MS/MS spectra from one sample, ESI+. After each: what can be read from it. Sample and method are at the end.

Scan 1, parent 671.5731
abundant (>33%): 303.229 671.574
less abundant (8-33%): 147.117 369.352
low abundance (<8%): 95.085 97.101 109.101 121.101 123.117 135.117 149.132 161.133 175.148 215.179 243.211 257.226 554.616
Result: Tentatively the lipid CE 18:2 (C45H76O2, [M+Na]+). Confidence 0.57. RT 72.9 min.
Assigned peaks: 95.085 = C7H11+ | 109.101 = C8H13+ | 147.117 = C11H15+ | 161.133 = C12H17+ | 175.148 = C13H19+ | 303.229 = C18H32NaO2+ | 369.352 = C27H45+ | 671.574 = C45H76NaO2+ (precursor)

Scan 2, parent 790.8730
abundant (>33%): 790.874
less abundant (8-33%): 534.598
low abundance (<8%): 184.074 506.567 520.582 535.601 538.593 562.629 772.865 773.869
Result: [M+H]+ of C54H111NO; a weak lead is N,N-dioctadecyloctadecan-1-amine oxide, CCCCCCCCCCCCCCCCCC[N+]([O-])(CCCCCCCCCCCCCCCCCC)CCCCCCCCCCCCCCCCCC or something close to it. Confidence 0.60. RT 73.1 min.
Candidates for C54H111NO [M+H]+, with the chance of each: 60% N,N-dioctadecyloctadecan-1-amine oxide, CCCCCCCCCCCCCCCCCC[N+]([O-])(CCCCCCCCCCCCCCCCCC)CCCCCCCCCCCCCCCCCC | 40% none of these
Assigned peaks: 506.567 = C35H72N+ | 520.582 = C36H74N+ | 534.598 = C37H76N+ | 538.593 = C36H76NO+ | 562.629 = C39H80N+ | 772.865 = C54H110N+ | 790.874 = C54H112NO+ (precursor)

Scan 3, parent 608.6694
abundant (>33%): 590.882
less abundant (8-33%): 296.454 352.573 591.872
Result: Ion formula probably C41H86NO+. A better scan would help confirm this. RT 73.2 min.

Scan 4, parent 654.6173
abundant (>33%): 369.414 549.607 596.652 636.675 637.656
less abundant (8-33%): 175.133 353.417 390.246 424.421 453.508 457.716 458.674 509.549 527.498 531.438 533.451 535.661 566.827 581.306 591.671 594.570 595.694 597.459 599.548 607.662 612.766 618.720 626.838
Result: Reads as inorganic or metal-containing ion. Confidence 0.65. RT 73.3 min.

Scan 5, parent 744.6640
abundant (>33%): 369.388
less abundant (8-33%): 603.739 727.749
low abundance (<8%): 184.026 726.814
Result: Ion formula probably C51H86NO2+. A better scan would help confirm this. Some main peaks are unassigned, so the spectrum may be mixed. RT 73.2 min.

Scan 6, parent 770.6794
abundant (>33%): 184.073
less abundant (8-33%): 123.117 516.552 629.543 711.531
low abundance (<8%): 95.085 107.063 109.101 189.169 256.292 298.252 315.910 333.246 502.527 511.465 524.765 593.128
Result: Fragments with one fitting formula: 123.117 C9H15+, 109.101 C8H13+, 95.085 C7H11+. RT 73.3 min.

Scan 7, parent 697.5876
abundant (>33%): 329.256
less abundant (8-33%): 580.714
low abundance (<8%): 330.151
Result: Composition C47H78NaO2+; not identified further. A better scan would help confirm this. Some main peaks are unassigned, so the spectrum may be mixed. RT 73.0 min.

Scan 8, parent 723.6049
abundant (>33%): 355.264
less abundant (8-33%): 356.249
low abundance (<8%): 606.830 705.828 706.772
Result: Tentatively the lipid CE 22:4 (C49H80O2, [M+Na]+). A better scan would help confirm this. Confidence 0.64. RT 73.2 min.
Assigned peaks: 355.264 = C24H35O2+ | 356.249 = C27H32+•

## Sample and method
Sample origin: Homo sapiens
MS platform: LTQ Orbitrap Velos
Time: 0 h
Material: primary lung fibroblasts
Method: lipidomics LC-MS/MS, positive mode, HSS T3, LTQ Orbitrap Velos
Treatment: icMERS-CoV infection
Study: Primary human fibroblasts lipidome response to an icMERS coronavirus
